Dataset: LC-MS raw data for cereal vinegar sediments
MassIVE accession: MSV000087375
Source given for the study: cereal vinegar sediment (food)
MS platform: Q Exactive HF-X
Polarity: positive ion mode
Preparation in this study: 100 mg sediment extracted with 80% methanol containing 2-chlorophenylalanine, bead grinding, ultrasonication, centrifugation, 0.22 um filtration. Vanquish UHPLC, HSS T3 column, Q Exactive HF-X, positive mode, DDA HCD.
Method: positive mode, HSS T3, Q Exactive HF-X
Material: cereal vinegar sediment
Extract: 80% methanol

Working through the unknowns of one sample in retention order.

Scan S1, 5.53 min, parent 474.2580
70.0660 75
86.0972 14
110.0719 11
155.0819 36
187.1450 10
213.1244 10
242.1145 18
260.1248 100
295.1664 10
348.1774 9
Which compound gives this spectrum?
Fragments with one fitting formula: 155.0819 C7H11N2O2+, 110.0719 C5H8N3+, 86.0972 C5H12N+, 70.0660 C4H8N+.

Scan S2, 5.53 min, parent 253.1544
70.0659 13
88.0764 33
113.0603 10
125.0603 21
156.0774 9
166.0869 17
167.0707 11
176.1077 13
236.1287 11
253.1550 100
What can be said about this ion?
Composition C13H21N2O3+; not identified further. A better scan would help confirm this.
Annotated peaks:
70.0659 C4H8N+
88.0764 C4H10NO+
113.0603 C6H9O2+
125.0603 C7H9O2+
166.0869 C9H12NO2+ (loss of C4H9NO)
167.0707 C9H11O3+ (loss of C4H10N2)
176.1077 C11H14NO+ (loss of C2H7NO2)
236.1287 C13H18NO3+ (loss of NH3)
253.1550 precursor

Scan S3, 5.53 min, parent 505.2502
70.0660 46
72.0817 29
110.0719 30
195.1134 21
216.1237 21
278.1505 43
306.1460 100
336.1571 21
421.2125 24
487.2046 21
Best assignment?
Fragments with one fitting formula: 110.0719 C5H8N3+, 70.0660 C4H8N+.

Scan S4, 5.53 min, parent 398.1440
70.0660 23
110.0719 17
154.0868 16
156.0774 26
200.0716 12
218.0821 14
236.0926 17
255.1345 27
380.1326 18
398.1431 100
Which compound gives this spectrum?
Losses from the precursor: C6H10O5 to 236.0926, C6H12O6 to 218.0821. Fragments with one fitting formula: 156.0774 C6H10N3O2+, 154.0868 C8H12NO2+, 110.0719 C5H8N3+, 70.0660 C4H8N+. Ranked ion formulas (unconfirmed): C12H25N5O8P+, score 0.17.

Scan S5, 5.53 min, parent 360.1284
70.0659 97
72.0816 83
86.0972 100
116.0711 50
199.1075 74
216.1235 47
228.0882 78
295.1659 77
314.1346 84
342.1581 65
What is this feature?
C15H22NO9+; most likely C15H21NO9 as [M+H]+. No structure assigned. A better scan would help confirm this.
Annotated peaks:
70.0659 C4H8N+
72.0816 C4H10N+
86.0972 C5H12N+
116.0711 C5H10NO2+
216.1235 C10H18NO4+
228.0882 C10H14NO5+

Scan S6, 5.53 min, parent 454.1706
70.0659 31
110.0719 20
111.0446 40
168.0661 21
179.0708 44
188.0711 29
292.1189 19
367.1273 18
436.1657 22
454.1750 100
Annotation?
Ion formula probably C21H28NO10+.
Annotated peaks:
70.0659 C4H8N+
111.0446 C6H7O2+
168.0661 C8H10NO3+
179.0708 C10H11O3+
188.0711 C11H10NO2+
292.1189 C15H18NO5+
367.1273 C17H21NO8+•
454.1750 precursor

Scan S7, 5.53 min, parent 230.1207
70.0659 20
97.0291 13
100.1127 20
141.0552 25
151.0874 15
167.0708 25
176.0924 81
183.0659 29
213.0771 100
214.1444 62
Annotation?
Fragments with one fitting formula: 100.1127 C6H14N+, 97.0291 C5H5O2+, 70.0659 C4H8N+.

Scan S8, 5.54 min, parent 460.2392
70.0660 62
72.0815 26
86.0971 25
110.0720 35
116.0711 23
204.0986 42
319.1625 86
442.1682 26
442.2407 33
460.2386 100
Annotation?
Fragments with one fitting formula: 116.0711 C5H10NO2+, 110.0720 C5H8N3+, 86.0971 C5H12N+, 72.0815 C4H10N+, 70.0660 C4H8N+.

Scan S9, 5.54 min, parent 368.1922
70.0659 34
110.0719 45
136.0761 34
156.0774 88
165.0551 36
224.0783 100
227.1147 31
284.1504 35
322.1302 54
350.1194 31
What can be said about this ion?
Fragments with one fitting formula: 156.0774 C6H10N3O2+, 136.0761 C8H10NO+, 110.0719 C5H8N3+, 70.0659 C4H8N+.

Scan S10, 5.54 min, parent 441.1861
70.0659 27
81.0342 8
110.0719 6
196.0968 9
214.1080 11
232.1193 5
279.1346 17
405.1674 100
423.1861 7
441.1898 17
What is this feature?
Ion formula probably C20H29N2O9+. Another ion of the same compound would help confirm this.
Annotated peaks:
70.0659 C4H8N+
81.0342 C5H5O+
196.0968 C10H14NO3+
214.1080 C10H16NO4+
232.1193 C10H18NO5+
279.1346 C14H19N2O4+
405.1674 C20H25N2O7+ (loss of 2 H2O)
441.1898 precursor

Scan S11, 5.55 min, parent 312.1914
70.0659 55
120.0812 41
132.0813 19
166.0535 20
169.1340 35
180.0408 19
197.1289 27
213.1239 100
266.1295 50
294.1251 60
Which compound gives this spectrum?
[M+H]+ of C15H25N3O4; probably Val-pro-pro, CC(C)C(N)C(=O)N1CCCC1C(=O)N1CCCC1C(=O)O or a near isomer.
Structure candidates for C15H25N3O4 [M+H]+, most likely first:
Val-pro-pro, CC(C)C(N)C(=O)N1CCCC1C(=O)N1CCCC1C(=O)O: 0.16
something else: 0.84
Annotated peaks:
70.0659 C4H8N+
120.0812 C8H10N+
132.0813 C9H10N+
166.0535 C11H6N2+•
169.1340 C9H17N2O+
197.1289 C10H17N2O2+
213.1239 C10H17N2O3+ (loss of C5H9NO)

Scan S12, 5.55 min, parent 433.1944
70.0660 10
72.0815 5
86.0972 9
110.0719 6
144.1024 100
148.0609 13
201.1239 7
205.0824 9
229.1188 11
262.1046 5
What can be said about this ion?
Fragments with one fitting formula: 148.0609 C5H10NO4+, 144.1024 C7H14NO2+, 110.0719 C5H8N3+, 86.0972 C5H12N+, 72.0815 C4H10N+, 70.0660 C4H8N+.

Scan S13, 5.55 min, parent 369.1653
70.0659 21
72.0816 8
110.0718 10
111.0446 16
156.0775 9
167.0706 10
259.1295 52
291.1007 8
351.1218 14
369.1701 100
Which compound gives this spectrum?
Fragments with one fitting formula: 156.0775 C6H10N3O2+, 111.0446 C6H7O2+, 110.0718 C5H8N3+, 72.0816 C4H10N+, 70.0659 C4H8N+.

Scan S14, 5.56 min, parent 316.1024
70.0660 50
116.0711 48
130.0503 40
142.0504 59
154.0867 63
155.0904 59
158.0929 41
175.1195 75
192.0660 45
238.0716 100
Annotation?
Ion formula probably C13H18NO8+.
Annotated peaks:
70.0660 C4H8N+
116.0711 C5H10NO2+
130.0503 C5H8NO3+
142.0504 C6H8NO3+
154.0867 C8H12NO2+
192.0660 C10H10NO3+
238.0716 C11H12NO5+ (loss of C2H6O3)

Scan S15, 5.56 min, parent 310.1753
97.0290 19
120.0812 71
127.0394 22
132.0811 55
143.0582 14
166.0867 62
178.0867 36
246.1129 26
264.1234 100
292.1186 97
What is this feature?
Tentatively Pro-Pro-Pro, O=C(O)C1CCCN1C(=O)C1CCCN1C(=O)C1CCCN1 or a related isomer (C15H23N3O4, [M+H]+).
Structure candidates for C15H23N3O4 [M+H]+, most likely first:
Pro-Pro-Pro, O=C(O)C1CCCN1C(=O)C1CCCN1C(=O)C1CCCN1: 0.58
something else: 0.42
Annotated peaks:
97.0290 C5H5O2+
120.0812 C8H10N+
127.0394 C6H7O3+
132.0811 C9H10N+
166.0867 C9H12NO2+
178.0867 C10H12NO2+
246.1129 C14H16NO3+ (loss of CH8N2O)
264.1234 C14H18NO4+ (loss of CH6N2)
